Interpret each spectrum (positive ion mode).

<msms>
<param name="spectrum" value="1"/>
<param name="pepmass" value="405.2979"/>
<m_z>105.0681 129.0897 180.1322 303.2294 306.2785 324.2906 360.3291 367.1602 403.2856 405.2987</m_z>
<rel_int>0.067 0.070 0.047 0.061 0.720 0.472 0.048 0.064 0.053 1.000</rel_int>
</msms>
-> Best ion formula, uncertain: C23H42NaO4+. This ion alone may not settle the call. tR 10.2 min.

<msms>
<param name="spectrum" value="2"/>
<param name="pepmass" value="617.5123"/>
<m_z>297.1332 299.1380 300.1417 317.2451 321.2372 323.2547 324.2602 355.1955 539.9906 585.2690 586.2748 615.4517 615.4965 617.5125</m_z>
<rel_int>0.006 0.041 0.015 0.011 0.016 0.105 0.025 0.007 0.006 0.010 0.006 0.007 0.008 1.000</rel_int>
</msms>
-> Best ion formula, uncertain: C37H70NaO5+. A better scan would help confirm this. tR 10.2 min.
Fragment ions: m/z 321.2372 C18H34NaO3+; m/z 323.2547 C18H36NaO3+; m/z 617.5125 C37H70NaO5+ precursor

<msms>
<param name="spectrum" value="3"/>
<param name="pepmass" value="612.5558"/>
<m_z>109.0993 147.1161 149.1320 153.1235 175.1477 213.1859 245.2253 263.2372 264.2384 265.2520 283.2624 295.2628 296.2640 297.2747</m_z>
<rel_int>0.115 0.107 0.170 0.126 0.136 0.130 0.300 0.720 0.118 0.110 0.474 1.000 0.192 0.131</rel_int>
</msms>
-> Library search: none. Candidate ion formulas, none certain: C37H74NO5+ (61% of fragment height). If right, neutral C37H70O5, [M+NH4]+. Under C37H74NO5+: assigned ions: 295.2628 C19H35O2+, 283.2624 C18H35O2+, 265.2520 C18H33O+, 263.2372 C18H31O+, 245.2253 C18H29+, 213.1859 C13H25O2+, 175.1477 C13H19+, 149.1320 C11H17+, 147.1161 C11H15+. tR 10.3 min.

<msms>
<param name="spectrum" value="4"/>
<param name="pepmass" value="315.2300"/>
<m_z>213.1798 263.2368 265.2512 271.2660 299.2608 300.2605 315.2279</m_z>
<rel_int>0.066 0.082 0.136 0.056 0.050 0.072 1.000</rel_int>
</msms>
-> Composition C19H32NaO2+; not identified further. This ion alone may not settle the call. tR 10.3 min.

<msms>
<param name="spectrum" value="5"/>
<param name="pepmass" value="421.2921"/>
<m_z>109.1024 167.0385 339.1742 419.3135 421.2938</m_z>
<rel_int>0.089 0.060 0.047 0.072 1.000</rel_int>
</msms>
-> Composition C23H42NaO5+; not identified further. This ion alone may not settle the call. tR 10.3 min.

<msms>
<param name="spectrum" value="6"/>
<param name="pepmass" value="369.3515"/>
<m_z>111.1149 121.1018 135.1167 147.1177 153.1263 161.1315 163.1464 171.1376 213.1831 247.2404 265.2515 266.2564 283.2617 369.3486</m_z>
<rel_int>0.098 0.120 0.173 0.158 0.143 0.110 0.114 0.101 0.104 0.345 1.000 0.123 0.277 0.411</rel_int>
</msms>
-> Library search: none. No confident formula. Low-mass fragments fit 147.1177 C11H15+, 135.1167 C10H15+, 121.1018 C9H13+. tR 10.3 min.

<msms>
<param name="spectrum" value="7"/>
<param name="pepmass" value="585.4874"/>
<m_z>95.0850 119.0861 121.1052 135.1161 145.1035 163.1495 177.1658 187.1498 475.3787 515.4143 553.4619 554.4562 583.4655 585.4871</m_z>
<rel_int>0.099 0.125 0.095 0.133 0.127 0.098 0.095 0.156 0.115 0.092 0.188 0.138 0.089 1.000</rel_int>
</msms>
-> Best ion formula, uncertain: C38H65O4+. A better scan would help confirm this. tR 10.4 min.

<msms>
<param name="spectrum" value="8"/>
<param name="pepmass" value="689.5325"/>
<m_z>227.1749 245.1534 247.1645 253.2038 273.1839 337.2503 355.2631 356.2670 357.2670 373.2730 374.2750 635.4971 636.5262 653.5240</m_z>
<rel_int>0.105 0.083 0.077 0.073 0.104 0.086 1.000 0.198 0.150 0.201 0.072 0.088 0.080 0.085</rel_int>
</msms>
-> C42H73O7+; most likely C42H72O7 as [M+H]+. No structure assigned. A better scan would help confirm this. tR 10.4 min.
Fragment ions: m/z 245.1534 C16H21O2+; m/z 273.1839 C18H25O2+; m/z 337.2503 C24H33O+; m/z 355.2631 C24H35O2+; m/z 373.2730 C24H37O3+

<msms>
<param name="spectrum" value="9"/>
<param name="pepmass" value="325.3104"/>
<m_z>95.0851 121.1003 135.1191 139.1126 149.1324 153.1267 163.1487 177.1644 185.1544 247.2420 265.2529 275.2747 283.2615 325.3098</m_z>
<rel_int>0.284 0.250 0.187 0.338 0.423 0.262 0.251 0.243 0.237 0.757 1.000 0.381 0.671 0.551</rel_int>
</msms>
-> C21H41O2+; most likely C21H40O2 as [M+H]+. No structure assigned. tR 10.4 min.
Fragment ions: m/z 95.0851 C7H11+; m/z 121.1003 C9H13+; m/z 139.1126 C9H15O+; m/z 149.1324 C11H17+; m/z 153.1267 C10H17O+; m/z 163.1487 C12H19+; m/z 177.1644 C13H21+; m/z 185.1544 C11H21O2+; m/z 247.2420 C18H31+ (loss of C3H10O2); m/z 265.2529 C18H33O+ (loss of C3H8O); m/z 275.2747 C20H35+ (loss of CH6O2); m/z 283.2615 C18H35O2+ (loss of C3H6); m/z 325.3098 C21H41O2+ precursor

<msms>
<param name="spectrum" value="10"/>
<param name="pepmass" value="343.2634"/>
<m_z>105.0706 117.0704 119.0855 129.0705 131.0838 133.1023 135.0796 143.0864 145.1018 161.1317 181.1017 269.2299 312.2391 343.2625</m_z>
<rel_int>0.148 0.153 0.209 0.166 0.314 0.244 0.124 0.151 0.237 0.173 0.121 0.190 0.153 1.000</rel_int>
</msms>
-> Composition C23H35O2+; not identified further. Likely class: Fatty Acyls. tR 10.5 min.
Fragment ions: m/z 105.0706 C8H9+; m/z 117.0704 C9H9+; m/z 119.0855 C9H11+; m/z 129.0705 C10H9+; m/z 135.0796 C9H11O+; m/z 143.0864 C11H11+; m/z 145.1018 C11H13+; m/z 161.1317 C12H17+; m/z 181.1017 C14H13+; m/z 343.2625 C23H35O2+ precursor

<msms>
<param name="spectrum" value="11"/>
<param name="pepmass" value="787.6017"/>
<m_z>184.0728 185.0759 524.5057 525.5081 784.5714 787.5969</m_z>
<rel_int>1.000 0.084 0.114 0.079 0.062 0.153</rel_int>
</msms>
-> Composition C44H85NO8P+; not identified further. What was isolated is the M+1 isotope of that ion. tR 10.5 min.

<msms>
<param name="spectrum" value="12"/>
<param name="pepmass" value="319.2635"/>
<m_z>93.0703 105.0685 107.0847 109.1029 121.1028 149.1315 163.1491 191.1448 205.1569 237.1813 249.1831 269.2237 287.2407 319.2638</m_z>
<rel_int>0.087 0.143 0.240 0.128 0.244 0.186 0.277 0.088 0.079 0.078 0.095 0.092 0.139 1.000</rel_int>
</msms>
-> C21H35O2+; most likely C21H34O2 as [M+H]+. No structure assigned. tR 10.6 min.
Fragment ions: m/z 93.0703 C7H9+; m/z 105.0685 C8H9+; m/z 107.0847 C8H11+; m/z 149.1315 C11H17+; m/z 163.1491 C12H19+; m/z 205.1569 C14H21O+; m/z 249.1831 C16H25O2+ (loss of C5H10); m/z 319.2638 C21H35O2+ precursor

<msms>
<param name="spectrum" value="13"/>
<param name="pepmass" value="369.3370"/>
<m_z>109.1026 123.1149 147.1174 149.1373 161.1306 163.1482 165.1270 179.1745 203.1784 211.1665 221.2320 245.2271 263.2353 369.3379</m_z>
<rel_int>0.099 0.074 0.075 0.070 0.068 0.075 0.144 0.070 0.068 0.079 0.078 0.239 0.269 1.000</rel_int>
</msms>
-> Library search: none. Candidate ion formulas, none certain: C23H45O3+ (20% of fragment height). Low-mass fragments fit 163.1482 C12H19+, 147.1174 C11H15+. tR 10.6 min.

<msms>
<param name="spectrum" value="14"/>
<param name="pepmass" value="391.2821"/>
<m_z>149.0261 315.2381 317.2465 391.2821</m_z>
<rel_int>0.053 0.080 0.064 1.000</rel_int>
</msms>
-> Best ion formula, uncertain: C22H40NaO4+. tR 10.6 min.

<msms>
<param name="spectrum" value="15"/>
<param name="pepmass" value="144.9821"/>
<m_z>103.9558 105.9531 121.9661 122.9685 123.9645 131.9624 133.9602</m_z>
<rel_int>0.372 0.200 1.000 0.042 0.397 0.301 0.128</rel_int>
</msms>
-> Likely inorganic or metal-containing ion. tR 10.6 min.

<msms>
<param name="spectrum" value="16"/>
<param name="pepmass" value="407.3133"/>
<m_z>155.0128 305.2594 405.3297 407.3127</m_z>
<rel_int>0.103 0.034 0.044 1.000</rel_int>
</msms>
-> Composition C23H44NaO4+; not identified further. This ion alone may not settle the call. tR 10.7 min.

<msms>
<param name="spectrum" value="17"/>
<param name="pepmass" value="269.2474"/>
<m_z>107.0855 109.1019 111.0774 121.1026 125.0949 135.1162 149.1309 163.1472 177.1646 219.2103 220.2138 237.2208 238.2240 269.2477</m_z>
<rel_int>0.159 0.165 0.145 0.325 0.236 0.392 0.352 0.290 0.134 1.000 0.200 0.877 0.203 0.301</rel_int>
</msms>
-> Composition C17H33O2+; not identified further. tR 10.7 min.
Fragment ions: m/z 107.0855 C8H11+; m/z 109.1019 C8H13+; m/z 125.0949 C8H13O+; m/z 135.1162 C10H15+; m/z 219.2103 C16H27+ (loss of CH6O2); m/z 237.2208 C16H29O+ (loss of CH4O); m/z 269.2477 C17H33O2+ precursor

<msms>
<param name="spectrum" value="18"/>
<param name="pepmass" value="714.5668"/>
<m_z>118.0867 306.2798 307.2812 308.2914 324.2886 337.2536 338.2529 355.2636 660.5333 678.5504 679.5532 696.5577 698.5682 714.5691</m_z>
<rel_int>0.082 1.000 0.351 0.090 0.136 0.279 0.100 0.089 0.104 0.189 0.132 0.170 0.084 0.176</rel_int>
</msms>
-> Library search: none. No confident formula. Precursor loses H2O to 696.5577, 3 H2O to 660.5333. Low-mass fragments fit 118.0867 C5H12NO2+. tR 10.7 min.

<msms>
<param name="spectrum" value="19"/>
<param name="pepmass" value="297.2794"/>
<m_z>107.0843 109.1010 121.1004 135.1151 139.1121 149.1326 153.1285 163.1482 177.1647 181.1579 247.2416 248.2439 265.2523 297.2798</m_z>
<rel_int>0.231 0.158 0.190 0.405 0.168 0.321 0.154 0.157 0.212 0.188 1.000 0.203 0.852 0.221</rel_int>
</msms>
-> C19H37O2+; most likely C19H36O2 as [M+H]+. No structure assigned. Likely class: Fatty Acyls. tR 10.7 min.
Fragment ions: m/z 107.0843 C8H11+; m/z 109.1010 C8H13+; m/z 121.1004 C9H13+; m/z 139.1121 C9H15O+; m/z 149.1326 C11H17+; m/z 163.1482 C12H19+; m/z 181.1579 C12H21O+; m/z 247.2416 C18H31+ (loss of CH6O2); m/z 265.2523 C18H33O+ (loss of CH4O); m/z 297.2798 C19H37O2+ precursor

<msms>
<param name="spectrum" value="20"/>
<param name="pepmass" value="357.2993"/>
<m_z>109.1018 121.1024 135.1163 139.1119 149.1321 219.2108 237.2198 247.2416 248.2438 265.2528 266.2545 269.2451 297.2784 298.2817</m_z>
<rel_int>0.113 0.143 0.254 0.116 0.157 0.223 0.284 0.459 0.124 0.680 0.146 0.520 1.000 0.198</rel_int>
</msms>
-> C21H41O4+; most likely C21H40O4 as [M+H]+. No structure assigned. tR 10.8 min.
Fragment ions: m/z 109.1018 C8H13+; m/z 135.1163 C10H15+; m/z 139.1119 C9H15O+; m/z 149.1321 C11H17+; m/z 237.2198 C16H29O+; m/z 247.2416 C18H31+; m/z 265.2528 C18H33O+ (loss of C3H8O3); m/z 269.2451 C17H33O2+ (loss of C4H8O2); m/z 297.2784 C19H37O2+ (loss of C2H4O2)
Chance of each structure for C21H40O4 [M+H]+: methyl 10-acetyloxyoctadecanoate, CCCCCCCCC(CCCCCCCCC(=O)OC)OC(C)=O 0.07; methyl 9-acetyloxyoctadecanoate, CCCCCCCCCC(CCCCCCCC(=O)OC)OC(C)=O 0.06; methyl 3-acetyloxyoctadecanoate, CCCCCCCCCCCCCCCC(CC(=O)OC)OC(C)=O 0.05; none of these 0.82

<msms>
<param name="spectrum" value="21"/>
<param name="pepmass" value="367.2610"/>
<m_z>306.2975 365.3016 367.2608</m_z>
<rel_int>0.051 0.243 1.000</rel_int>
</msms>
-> Composition C23H36NaO2+; not identified further. This ion alone may not settle the call. tR 10.8 min.

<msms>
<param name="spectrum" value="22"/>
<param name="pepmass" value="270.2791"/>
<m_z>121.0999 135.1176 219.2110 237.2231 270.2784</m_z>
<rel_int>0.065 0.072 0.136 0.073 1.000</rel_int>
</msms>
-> Best ion formula, uncertain: C17H36NO+. A better scan would help confirm this. tR 10.8 min.

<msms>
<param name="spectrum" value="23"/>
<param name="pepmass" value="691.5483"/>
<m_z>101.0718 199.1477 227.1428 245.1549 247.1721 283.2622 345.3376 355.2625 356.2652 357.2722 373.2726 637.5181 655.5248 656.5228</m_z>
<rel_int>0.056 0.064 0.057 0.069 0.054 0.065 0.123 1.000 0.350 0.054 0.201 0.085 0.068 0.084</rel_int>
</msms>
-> C42H75O7+; most likely C42H74O7 as [M+H]+. No structure assigned. tR 10.8 min.
Fragment ions: m/z 199.1477 C15H19+; m/z 227.1428 C16H19O+; m/z 245.1549 C16H21O2+; m/z 283.2622 C18H35O2+; m/z 345.3376 C21H45O3+; m/z 355.2625 C24H35O2+; m/z 373.2726 C24H37O3+; m/z 637.5181 C42H69O4+ (loss of 3 H2O); m/z 655.5248 C42H71O5+ (loss of 2 H2O)
Chance of each structure for C42H74O7 [M+H]+: CCCCCCC(O)CCCCCCCCCCC(=O)OC1CCC2(C)C(C1)CC(O)C1C2CC(O)C2(C)C(C(C)CCC(=O)O)CCC12 (in silico) 0.13; CC(CCC(=O)OCCCCCCCCCCCCCCCCCC(=O)O)C1CCC2C3C(O)CC4CC(O)CCC4(C)C3CC(O)C12C (in silico) 0.06; none of these 0.81

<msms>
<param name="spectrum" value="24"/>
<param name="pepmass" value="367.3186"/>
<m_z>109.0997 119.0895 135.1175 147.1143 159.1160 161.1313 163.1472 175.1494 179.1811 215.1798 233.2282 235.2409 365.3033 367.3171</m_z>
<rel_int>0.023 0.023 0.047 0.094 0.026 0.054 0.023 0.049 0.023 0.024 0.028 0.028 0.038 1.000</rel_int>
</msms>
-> Best ion formula, uncertain: C21H44NaO3+. A better scan would help confirm this. tR 10.9 min.

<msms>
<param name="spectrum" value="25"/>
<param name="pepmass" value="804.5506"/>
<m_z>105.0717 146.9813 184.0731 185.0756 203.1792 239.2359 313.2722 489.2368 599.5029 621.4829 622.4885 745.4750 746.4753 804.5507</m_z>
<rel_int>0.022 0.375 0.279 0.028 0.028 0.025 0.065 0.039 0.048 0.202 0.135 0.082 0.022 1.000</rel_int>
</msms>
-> C44H80NNaO8P+; most likely C44H80NO8P as [M+Na]+. No structure assigned. tR 10.9 min.
Fragment ions: m/z 146.9813 C2H5NaO4P+; m/z 203.1792 C15H23+; m/z 239.2359 C16H31O+; m/z 313.2722 C19H37O3+; m/z 489.2368 C25H39NaO6P+; m/z 622.4885 C35H70NNaO4P+; m/z 745.4750 C41H71NaO8P+ (loss of C3H9N); m/z 746.4753 C40H70NNaO8P+ (loss of C4H10); m/z 804.5507 C44H80NNaO8P+ precursor

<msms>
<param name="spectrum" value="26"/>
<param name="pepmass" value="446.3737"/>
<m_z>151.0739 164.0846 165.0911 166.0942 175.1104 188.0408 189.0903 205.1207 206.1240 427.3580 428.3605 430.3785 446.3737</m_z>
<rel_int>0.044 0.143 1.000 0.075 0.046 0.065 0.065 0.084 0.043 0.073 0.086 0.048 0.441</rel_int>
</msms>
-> Best ion formula, uncertain: C29H49O3+. What was isolated is the M+1 isotope of that ion. tR 10.9 min.

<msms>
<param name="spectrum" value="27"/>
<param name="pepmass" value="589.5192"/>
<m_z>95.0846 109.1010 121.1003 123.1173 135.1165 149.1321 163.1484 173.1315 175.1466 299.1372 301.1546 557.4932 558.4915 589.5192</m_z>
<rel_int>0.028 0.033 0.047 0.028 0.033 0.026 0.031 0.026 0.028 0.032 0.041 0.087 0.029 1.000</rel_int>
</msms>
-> Best ion formula, uncertain: C38H69O4+. tR 10.9 min.
Fragment ions: m/z 95.0846 C7H11+; m/z 109.1010 C8H13+; m/z 121.1003 C9H13+; m/z 123.1173 C9H15+; m/z 135.1165 C10H15+; m/z 149.1321 C11H17+; m/z 163.1484 C12H19+; m/z 173.1315 C13H17+; m/z 175.1466 C13H19+; m/z 557.4932 C37H65O3+ (loss of CH4O); m/z 589.5192 C38H69O4+ precursor

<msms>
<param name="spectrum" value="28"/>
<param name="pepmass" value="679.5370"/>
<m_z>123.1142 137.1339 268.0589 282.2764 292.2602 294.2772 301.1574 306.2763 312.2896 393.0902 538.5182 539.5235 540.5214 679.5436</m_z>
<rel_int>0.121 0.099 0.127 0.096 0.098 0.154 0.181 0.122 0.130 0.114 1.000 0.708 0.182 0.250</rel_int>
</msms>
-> Tentatively the lipid PE-Cer 34:0;O3 (C36H75N2O7P, [M+H]+). tR 10.9 min.
Fragment ions: m/z 294.2772 C19H36NO+; m/z 312.2896 C19H38NO2+; m/z 538.5182 C34H68NO3+

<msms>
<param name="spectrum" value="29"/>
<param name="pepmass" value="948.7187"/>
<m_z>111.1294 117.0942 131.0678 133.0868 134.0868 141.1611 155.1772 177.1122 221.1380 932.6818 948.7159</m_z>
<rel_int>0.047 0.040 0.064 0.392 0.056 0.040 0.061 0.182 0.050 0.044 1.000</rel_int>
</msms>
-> Tentatively CCCCCCCCCCCCCCCCCCOCCOCCOCCOCCOCCOCCOCCOCCOCCOCCOCCOCCOCCOCCOCCO or a related isomer (C48H98O16, [M+NH4]+). tR 11.0 min.
Fragment ions: m/z 133.0868 C6H13O3+; m/z 177.1122 C8H17O4+; m/z 221.1380 C10H21O5+; m/z 932.6818 C47H98NO16+ (loss of CH4); m/z 948.7159 C48H102NO16+ precursor
Chance of each structure for C48H98O16 [M+NH4]+: CCCCCCCCCCCCCCCCCCOCCOCCOCCOCCOCCOCCOCCOCCOCCOCCOCCOCCOCCOCCOCCO 0.58; none of these 0.42

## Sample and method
Organism: Homo sapiens
Mass spectrometer: maXis
Study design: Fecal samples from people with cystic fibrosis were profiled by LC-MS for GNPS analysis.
Material: feces
Clinical group: cystic fibrosis
Project: CF Fecal study
Keywords: cystic fibrosis, fecal
MassIVE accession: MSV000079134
